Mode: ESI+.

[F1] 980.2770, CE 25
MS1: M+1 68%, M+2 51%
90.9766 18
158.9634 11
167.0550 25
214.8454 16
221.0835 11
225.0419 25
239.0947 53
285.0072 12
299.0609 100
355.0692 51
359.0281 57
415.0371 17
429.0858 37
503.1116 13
Reads as siloxane background ion. Confidence 0.95. Retention 3.7 min.

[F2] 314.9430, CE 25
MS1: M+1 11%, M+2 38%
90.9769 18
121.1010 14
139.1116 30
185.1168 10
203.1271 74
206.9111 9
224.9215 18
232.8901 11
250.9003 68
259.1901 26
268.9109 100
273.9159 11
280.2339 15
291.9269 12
Reads as inorganic or metal-containing ion. Confidence 0.80. Retention 3.7 min.

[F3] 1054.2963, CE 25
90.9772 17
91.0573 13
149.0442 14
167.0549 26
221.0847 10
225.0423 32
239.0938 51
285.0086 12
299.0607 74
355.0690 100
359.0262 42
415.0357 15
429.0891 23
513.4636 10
Reads as siloxane background ion. Confidence 0.95. Retention 3.7 min.

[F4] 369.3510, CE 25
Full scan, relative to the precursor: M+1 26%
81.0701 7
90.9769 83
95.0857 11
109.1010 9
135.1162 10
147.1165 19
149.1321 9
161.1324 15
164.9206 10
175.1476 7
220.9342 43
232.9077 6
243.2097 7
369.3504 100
Ion formula probably C27H45+. Retention 3.7 min.

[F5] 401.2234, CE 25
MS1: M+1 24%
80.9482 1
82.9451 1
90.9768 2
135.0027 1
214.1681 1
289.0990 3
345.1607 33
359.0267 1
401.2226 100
Candidate ion formulas, none certain: C24H34O3P+ (score 0.26, explains 45%). Retention 3.8 min.

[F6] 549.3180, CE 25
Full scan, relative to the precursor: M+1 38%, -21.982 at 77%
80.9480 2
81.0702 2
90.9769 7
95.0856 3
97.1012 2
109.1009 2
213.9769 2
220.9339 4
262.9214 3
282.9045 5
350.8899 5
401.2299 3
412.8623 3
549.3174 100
Ion formula probably C32H46NaO6+. Another ion of the same compound would help confirm this. Retention 3.8 min.

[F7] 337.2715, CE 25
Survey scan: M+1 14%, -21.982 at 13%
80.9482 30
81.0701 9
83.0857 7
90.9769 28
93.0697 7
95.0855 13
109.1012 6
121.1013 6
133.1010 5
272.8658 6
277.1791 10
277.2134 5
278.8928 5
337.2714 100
By mass alone: 133.1010 C10H13+, 121.1013 C9H13+, 109.1012 C8H13+, 95.0855 C7H11+, 93.0697 C7H9+, 83.0857 C6H11+, 81.0701 C6H9+. Retention 3.8 min.

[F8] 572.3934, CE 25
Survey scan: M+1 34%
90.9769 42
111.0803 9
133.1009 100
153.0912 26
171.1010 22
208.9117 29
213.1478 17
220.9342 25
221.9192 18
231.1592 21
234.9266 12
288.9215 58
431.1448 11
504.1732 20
By mass alone: 153.0912 C9H13O2+, 133.1009 C10H13+, 111.0803 C7H11O+. Retention 3.9 min.

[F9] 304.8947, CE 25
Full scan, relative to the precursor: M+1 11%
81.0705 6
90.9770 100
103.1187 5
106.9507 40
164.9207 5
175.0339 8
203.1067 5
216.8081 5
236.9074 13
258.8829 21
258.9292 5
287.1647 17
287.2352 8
Reads as inorganic or metal-containing ion. A better scan would help confirm this. Confidence 0.78. Retention 3.9 min.

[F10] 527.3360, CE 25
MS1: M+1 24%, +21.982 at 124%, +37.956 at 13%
89.0600 3
90.9768 9
91.0544 6 C7H7+
105.0699 17 C8H9+
133.1009 100 C10H13+
147.0799 4
153.0898 2
158.9120 5
205.9854 4
262.9221 2
453.2649 4
459.2625 25
481.2458 7
499.2570 3
Likely formula C32H46O6 ([M+H]+, ion C32H47O6+). A better scan would help confirm this. Confidence 0.73. Retention 3.9 min.

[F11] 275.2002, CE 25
90.9769 10
91.0544 5 C7H7+
95.0855 4 C7H11+
119.0856 5 C9H11+
121.1011 4 C9H13+
133.1009 8 C10H13+
145.1006 4 C11H13+
147.1163 6 C11H15+
149.0957 4 C10H13O+
159.1164 5 C12H15+
191.1423 4 C13H19O+
232.9271 6
257.1891 13
275.2007 100 C18H27O2+ (precursor)
Ion formula C18H27O2+; adduct and structure open. Confidence 1.00. The spectrum may be mixed. Retention 3.9 min.

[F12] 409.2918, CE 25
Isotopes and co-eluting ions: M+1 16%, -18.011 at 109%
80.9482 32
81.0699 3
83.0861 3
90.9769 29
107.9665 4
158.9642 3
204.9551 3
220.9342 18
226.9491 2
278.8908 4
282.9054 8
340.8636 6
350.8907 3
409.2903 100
By mass alone: 83.0861 C6H11+, 81.0699 C6H9+. Retention 3.9 min.

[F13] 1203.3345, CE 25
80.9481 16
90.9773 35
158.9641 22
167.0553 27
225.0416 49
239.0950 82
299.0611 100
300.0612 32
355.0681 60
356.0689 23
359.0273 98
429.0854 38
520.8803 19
Reads as siloxane background ion. Confidence 0.95. Retention 3.9 min.

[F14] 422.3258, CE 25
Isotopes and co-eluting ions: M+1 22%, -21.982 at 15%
80.9481 13
90.9769 52
127.1115 15 C8H15O+
149.0229 100 C8H5O3+
167.0336 66 C8H7O4+
195.1217 9
198.0369 7
279.1581 10
286.8977 8
325.8738 9
347.2149 7
354.8879 9
363.7876 9
381.8011 16
Ion formula probably C25H44NO4+. Likely class: Benzene and substituted derivatives. Confidence 0.68. Retention 4.0 min.

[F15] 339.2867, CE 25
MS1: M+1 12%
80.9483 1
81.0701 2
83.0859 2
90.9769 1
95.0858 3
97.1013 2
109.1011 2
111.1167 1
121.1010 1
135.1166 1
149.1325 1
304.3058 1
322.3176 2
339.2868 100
By mass alone: 135.1166 C10H15+, 121.1010 C9H13+, 111.1167 C8H15+, 109.1011 C8H13+, 97.1013 C7H13+, 95.0858 C7H11+, 83.0859 C6H11+, 81.0701 C6H9+. Retention 4.0 min.

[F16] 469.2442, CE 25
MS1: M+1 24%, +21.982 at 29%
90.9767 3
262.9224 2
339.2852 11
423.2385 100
Candidate ion formulas, none certain: C25H33N4O5+ (score 0.13, explains 52%). Retention 4.0 min.

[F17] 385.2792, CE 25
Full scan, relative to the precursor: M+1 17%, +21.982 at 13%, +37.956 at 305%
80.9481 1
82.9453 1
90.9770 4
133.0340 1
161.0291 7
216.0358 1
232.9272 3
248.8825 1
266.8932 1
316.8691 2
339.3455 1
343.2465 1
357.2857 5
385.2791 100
Losses from the precursor: CO to 357.2857. Retention 4.0 min.

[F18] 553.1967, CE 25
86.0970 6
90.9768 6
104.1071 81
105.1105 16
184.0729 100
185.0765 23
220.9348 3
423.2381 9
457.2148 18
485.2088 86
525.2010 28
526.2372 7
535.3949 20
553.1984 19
By mass alone: 104.1071 C5H14NO+, 86.0970 C5H12N+. Possible markers: 104.1071 (choline). Candidate ion formulas, none certain: C27H34N2NaO7S+ (score 0.33, explains 60%). The spectrum may be mixed. Retention 4.0 min.

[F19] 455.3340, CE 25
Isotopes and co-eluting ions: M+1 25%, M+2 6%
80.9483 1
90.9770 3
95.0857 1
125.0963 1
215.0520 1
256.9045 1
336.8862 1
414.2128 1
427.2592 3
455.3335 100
By mass alone: 125.0963 C8H13O+, 95.0857 C7H11+. Retention 4.0 min.

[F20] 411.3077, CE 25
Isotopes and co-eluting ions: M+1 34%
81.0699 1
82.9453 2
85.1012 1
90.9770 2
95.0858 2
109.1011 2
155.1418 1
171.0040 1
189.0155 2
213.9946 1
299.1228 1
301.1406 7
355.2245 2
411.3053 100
By mass alone: 109.1011 C8H13+, 95.0858 C7H11+, 85.1012 C6H13+, 81.0699 C6H9+. Retention 4.0 min.

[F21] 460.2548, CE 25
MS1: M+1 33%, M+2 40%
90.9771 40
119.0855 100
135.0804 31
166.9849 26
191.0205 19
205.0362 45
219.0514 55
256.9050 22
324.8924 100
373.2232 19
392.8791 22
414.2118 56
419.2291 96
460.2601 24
By mass alone: 135.0804 C9H11O+, 119.0855 C9H11+. Retention 4.0 min.

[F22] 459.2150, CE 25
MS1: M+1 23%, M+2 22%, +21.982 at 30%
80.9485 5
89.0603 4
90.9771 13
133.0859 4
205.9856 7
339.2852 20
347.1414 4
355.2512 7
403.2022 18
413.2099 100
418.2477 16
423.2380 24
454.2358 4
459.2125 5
Losses from the precursor: CH2O2 to 413.2099. Candidate ion formulas, none certain: C24H32ClN4O3+ (score 0.10, explains 49%). Retention 4.1 min.

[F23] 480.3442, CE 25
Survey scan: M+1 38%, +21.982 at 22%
90.9769 31
194.9345 8
220.9338 10
262.9214 18
282.9032 26
308.3305 100 C21H42N+
326.3413 51 C21H44NO+
350.8907 10
361.7935 6
379.8048 10
406.3065 11
423.2371 16
462.3316 39
480.3425 71 C24H51NO6P+ (precursor)
Likely the lipid LPC O-16:1 (C24H50NO6P, [M+H]+). Confidence 0.72. Retention 4.1 min.

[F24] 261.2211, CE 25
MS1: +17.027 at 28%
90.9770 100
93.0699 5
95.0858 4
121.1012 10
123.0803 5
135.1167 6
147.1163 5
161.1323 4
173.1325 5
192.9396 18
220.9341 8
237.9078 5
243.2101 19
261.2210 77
Ion formula C18H29O+; adduct and structure open. Possibly formed in the source. Retention 4.1 min.

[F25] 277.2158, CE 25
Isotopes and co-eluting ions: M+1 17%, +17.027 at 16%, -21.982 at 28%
81.0701 7 C6H9+
90.9770 11
95.0855 8 C7H11+
107.0857 8 C8H11+
109.0646 6 C7H9O+
109.1010 7 C8H13+
121.1010 9 C9H13+
135.1168 9 C10H15+
137.0591 7 C8H9O2+
149.1320 7 C11H17+
165.0902 6 C10H13O2+
241.1943 6 C18H25+
259.2047 10
277.2155 100 C18H29O2+ (precursor)
Ion formula C18H29O2+; adduct and structure open. Confidence 1.00. Retention 4.1 min.

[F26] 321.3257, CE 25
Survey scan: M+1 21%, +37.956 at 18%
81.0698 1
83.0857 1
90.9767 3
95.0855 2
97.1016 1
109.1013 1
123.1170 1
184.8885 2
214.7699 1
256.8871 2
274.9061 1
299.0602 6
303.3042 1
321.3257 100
By mass alone: 123.1170 C9H15+, 109.1013 C8H13+, 97.1016 C7H13+, 95.0855 C7H11+, 83.0857 C6H11+, 81.0698 C6H9+. Retention 4.1 min.

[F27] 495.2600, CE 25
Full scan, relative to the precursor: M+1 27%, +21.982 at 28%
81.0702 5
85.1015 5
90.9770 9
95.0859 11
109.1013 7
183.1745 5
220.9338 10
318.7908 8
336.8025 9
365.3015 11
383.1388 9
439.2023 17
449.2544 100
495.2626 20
By mass alone: 109.1013 C8H13+, 95.0859 C7H11+. Retention 4.1 min.

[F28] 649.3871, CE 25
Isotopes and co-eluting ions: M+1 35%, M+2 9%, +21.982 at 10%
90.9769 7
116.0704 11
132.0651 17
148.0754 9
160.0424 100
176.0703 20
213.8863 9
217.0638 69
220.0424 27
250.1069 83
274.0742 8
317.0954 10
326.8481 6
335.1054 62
By mass alone: 148.0754 C9H10NO+, 132.0651 C5H10NO3+, 116.0704 C5H10NO2+. Candidate ion formulas, none certain: C35H57N2O7S+ (score 0.49, explains 82%). Retention 4.1 min.

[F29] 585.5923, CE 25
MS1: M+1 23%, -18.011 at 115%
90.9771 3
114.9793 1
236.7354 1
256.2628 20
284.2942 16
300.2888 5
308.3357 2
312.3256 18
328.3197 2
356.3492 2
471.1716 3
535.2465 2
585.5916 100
Candidate ion formulas, none certain: C36H77N2O3+ (score 0.62, explains 49%). The first would be C36H76N2O3 as [M+H]+. Under C36H77N2O3+: peaks explained: 312.3256 C20H42NO+, 284.2942 C18H38NO+, 256.2628 C16H34NO+. Retention 4.2 min.

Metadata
Organism or sample type: Homo sapiens
Acquired on: ABI Sciex 6600 TripleTOF
This injection: material: Cultured cells; strain: PLC/PRF/5 (PLC) hepatocellular carcinoma cell line; genotype: circLARP2 knockout; chromatography: HILIC; ACQUITY UPLC BEH Amide (100 x 2.1mm,1.7um)
Study: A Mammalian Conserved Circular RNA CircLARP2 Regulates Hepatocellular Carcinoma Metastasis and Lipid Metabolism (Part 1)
